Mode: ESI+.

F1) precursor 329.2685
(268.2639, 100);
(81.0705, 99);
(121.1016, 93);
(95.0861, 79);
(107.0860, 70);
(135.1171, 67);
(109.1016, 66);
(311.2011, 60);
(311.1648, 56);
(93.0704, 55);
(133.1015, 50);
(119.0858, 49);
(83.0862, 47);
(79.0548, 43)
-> The ion is C19H37O4+. (p = 0.92). Retention 10.1 min.
Fragment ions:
m/z 135.1171 C10H15+
m/z 119.0858 C9H11+
m/z 109.1016 C8H13+
m/z 107.0860 C8H11+
m/z 95.0861 C7H11+
m/z 93.0704 C7H9+
m/z 83.0862 C6H11+
m/z 81.0705 C6H9+
m/z 79.0548 C6H7+

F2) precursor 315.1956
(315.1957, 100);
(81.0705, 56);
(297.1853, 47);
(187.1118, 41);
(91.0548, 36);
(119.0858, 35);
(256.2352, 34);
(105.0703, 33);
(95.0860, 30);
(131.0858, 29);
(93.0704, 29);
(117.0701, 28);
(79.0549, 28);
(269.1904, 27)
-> Precursor loses H2O to 297.1853, CH2O2 to 269.1904. Low-mass fragments fit 131.0858 C10H11+, 119.0858 C9H11+, 117.0701 C9H9+, 105.0703 C8H9+, 95.0860 C7H11+, 93.0704 C7H9+, 91.0548 C7H7+, 81.0705 C6H9+, 79.0549 C6H7+. No formula scored well. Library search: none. Retention 10.2 min.

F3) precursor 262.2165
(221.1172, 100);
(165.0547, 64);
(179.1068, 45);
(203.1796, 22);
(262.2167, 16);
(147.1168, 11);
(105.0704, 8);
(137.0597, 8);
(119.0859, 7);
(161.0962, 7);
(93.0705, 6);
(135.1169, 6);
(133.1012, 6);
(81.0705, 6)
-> Best ion formula, uncertain: C17H28NO+. Much of the strong signal is not assigned to this ion. Retention 10.3 min.

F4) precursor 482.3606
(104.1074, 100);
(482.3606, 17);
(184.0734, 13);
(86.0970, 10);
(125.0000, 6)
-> Probably LPC O-16:0, C24H52NO6P, as [M+H]+. (p = 0.84). Retention 10.4 min.
Fragment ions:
m/z 482.3606 C24H53NO6P+ (precursor)
m/z 184.0734 C5H15NO4P+
m/z 125.0000 C2H6O4P+
m/z 104.1074 C5H14NO+
m/z 86.0970 C5H12N+

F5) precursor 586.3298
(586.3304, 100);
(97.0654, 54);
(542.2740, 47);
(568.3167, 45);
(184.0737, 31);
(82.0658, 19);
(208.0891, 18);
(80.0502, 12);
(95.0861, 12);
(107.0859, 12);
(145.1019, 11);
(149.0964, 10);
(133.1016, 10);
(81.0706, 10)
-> Low-mass fragments fit 149.0964 C10H13O+, 145.1019 C11H13+, 107.0859 C8H11+, 97.0654 C6H9O+, 95.0861 C7H11+, 82.0658 C5H8N+, 81.0706 C6H9+, 80.0502 C5H6N+. No formula scored well. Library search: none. Retention 10.5 min.

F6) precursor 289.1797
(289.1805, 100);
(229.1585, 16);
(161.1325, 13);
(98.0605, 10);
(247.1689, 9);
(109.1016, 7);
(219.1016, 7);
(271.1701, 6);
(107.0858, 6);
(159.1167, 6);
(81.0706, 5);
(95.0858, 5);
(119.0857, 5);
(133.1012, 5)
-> Ion C18H25O3+, likely [M+H]+ of C18H24O3; structure open. (p = 0.77). Retention 10.6 min.
Fragment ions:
m/z 289.1805 C18H25O3+ (precursor)
m/z 271.1701 C18H23O2+ loss of H2O
m/z 229.1585 C16H21O+ loss of C2H4O2
m/z 219.1016 C13H15O3+ loss of C5H10
m/z 161.1325 C12H17+
m/z 159.1167 C12H15+
m/z 119.0857 C9H11+
m/z 109.1016 C8H13+
m/z 107.0858 C8H11+
m/z 95.0858 C7H11+
m/z 81.0706 C6H9+

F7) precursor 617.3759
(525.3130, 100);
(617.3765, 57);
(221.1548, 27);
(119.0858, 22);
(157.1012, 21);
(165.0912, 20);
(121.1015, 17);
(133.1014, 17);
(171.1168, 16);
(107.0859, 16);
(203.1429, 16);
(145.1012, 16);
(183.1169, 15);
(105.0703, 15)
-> Low-mass fragments fit 171.1168 C13H15+, 157.1012 C12H13+, 145.1012 C11H13+, 119.0858 C9H11+, 107.0859 C8H11+, 105.0703 C8H9+. Candidate ion formulas, none certain: C39H54O4P+ 0.10; C29H53N4O10+ 0.09. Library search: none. Retention 10.6 min.

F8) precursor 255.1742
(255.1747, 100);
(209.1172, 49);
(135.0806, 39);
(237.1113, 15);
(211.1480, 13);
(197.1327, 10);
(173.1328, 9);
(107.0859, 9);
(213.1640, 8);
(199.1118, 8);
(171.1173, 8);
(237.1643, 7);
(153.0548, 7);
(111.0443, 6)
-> The ion is C18H23O+. (p = 0.96). Retention 10.7 min.
Fragment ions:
m/z 255.1747 C18H23O+ (precursor)
m/z 237.1643 C18H21+ loss of H2O
m/z 213.1640 C16H21+ loss of C2H2O
m/z 211.1480 C16H19+ loss of C2H4O
m/z 199.1118 C14H15O+ loss of C4H8
m/z 197.1327 C15H17+ loss of C3H6O
m/z 173.1328 C13H17+ loss of C5H6O
m/z 171.1173 C13H15+ loss of C5H8O
m/z 135.0806 C9H11O+
m/z 107.0859 C8H11+
Structure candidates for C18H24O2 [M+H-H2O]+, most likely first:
CC(=CC=CC(C)=CC(=O)O)C=C1CCCC(C)=C1C (0.14)
not listed (0.86)

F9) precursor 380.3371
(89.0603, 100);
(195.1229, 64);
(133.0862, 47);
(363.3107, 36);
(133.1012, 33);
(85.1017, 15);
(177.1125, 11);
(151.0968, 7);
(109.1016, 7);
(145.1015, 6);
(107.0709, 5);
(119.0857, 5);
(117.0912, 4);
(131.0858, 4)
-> Likely 3,6,9,12-Tetraoxatetracosan-1-ol, CCCCCCCCCCCCOCCOCCOCCOCCO or a close isomer (C20H42O5, [M+NH4]+). (p = 0.79). Retention 10.8 min.
Fragment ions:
m/z 363.3107 C20H43O5+ loss of NH3
m/z 195.1229 C8H19O5+
m/z 151.0968 C6H15O4+
m/z 145.1015 C11H13+
m/z 131.0858 C10H11+
m/z 119.0857 C9H11+
m/z 117.0912 C6H13O2+
m/z 109.1016 C8H13+
m/z 107.0709 C4H11O3+
m/z 85.1017 C6H13+
Structure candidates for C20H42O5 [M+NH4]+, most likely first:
3,6,9,12-Tetraoxatetracosan-1-ol, CCCCCCCCCCCCOCCOCCOCCOCCO (0.79)
2-[2-[2-[2-(3-methylundecoxy)ethoxy]ethoxy]ethoxy]ethanol, CCCCCCCCC(C)CCOCCOCCOCCOCCO (0.06)
not listed (0.15)

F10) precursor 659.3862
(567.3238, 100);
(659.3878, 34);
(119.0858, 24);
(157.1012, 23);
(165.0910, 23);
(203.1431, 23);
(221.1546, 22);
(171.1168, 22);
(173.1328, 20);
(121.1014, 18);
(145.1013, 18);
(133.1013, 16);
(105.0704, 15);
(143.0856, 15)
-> Low-mass fragments fit 173.1328 C13H17+, 171.1168 C13H15+, 157.1012 C12H13+, 145.1013 C11H13+, 143.0856 C11H11+, 119.0858 C9H11+, 105.0704 C8H9+. Candidate ion formulas, none certain: C41H56O5P+ 0.22; C31H55N4O11+ 0.12. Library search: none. Retention 10.8 min.

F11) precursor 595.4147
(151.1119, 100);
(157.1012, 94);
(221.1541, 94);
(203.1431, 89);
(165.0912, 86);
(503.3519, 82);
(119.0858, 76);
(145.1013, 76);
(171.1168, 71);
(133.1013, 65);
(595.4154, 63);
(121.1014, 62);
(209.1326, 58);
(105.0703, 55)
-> Candidate ion formulas, none certain: C41H55O3+ 0.89. If right, neutral C41H54O3, [M+H]+. If C41H55O3+: fragment formulas: 503.3519 C34H47O3+, 221.1541 C14H21O2+, 209.1326 C16H17+, 203.1431 C14H19O+, 171.1168 C13H15+, 165.0912 C10H13O2+, 157.1012 C12H13+, 151.1119 C10H15O+, 145.1013 C11H13+, 119.0858 C9H11+, 105.0703 C8H9+. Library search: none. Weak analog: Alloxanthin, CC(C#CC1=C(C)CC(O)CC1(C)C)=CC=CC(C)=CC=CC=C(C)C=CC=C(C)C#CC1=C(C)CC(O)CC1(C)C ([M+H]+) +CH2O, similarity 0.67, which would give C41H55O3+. Retention 10.9 min.

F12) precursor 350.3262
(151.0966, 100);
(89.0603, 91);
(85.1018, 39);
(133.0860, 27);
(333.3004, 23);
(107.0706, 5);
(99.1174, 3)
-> [M+NH4]+ of C19H40O4; a weak lead is 2-[2-(2-tridecoxyethoxy)ethoxy]ethanol, CCCCCCCCCCCCCOCCOCCOCCO or something close to it. Class: Organooxygen compounds. (p = 0.57). Retention 10.9 min.
Fragment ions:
m/z 333.3004 C19H41O4+ loss of NH3
m/z 151.0966 C6H15O4+
m/z 107.0706 C4H11O3+
m/z 85.1018 C6H13+
Structure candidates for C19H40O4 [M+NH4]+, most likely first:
2-[2-(2-tridecoxyethoxy)ethoxy]ethanol, CCCCCCCCCCCCCOCCOCCOCCO (0.57)
not listed (0.43)

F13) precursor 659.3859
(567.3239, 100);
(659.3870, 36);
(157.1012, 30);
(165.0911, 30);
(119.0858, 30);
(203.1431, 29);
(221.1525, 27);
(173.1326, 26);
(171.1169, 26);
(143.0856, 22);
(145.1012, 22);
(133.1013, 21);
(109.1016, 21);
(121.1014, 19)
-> Low-mass fragments fit 173.1326 C13H17+, 171.1169 C13H15+, 157.1012 C12H13+, 145.1012 C11H13+, 143.0856 C11H11+, 119.0858 C9H11+, 109.1016 C8H13+. Candidate ion formulas, none certain: C31H55N4O11+ 0.10. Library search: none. Retention 10.9 min.

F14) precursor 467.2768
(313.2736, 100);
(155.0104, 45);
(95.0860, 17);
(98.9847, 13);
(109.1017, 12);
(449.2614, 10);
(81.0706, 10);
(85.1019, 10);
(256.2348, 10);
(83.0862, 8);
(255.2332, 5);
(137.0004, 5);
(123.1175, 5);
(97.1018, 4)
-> Best ion formula, uncertain: C22H44O8P+. Class: Glycerophospholipids. (p = 0.81). Retention 11.0 min.
Fragment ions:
m/z 313.2736 C19H37O3+
m/z 255.2332 C16H31O2+
m/z 155.0104 C3H8O5P+
m/z 137.0004 C3H6O4P+
m/z 123.1175 C9H15+
m/z 109.1017 C8H13+
m/z 98.9847 H4O4P+
m/z 97.1018 C7H13+
m/z 95.0860 C7H11+
m/z 85.1019 C6H13+
m/z 83.0862 C6H11+
m/z 81.0706 C6H9+

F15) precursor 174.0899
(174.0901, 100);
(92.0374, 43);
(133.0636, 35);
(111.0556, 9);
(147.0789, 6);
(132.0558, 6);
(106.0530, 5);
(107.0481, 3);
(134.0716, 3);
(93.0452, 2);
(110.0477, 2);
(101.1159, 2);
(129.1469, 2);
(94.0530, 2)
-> Precursor loses HCN to 147.0789. Low-mass fragments fit 134.0716 C7H8N3+, 132.0558 C7H6N3+. No formula scored well. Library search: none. Retention 11.0 min.

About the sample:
Source given for the study: environmental samples
Instrument: Q Exactive
Preparation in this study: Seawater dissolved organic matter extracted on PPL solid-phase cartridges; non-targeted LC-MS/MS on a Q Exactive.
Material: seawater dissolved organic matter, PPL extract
Extract: PPL solid-phase extraction
Setting: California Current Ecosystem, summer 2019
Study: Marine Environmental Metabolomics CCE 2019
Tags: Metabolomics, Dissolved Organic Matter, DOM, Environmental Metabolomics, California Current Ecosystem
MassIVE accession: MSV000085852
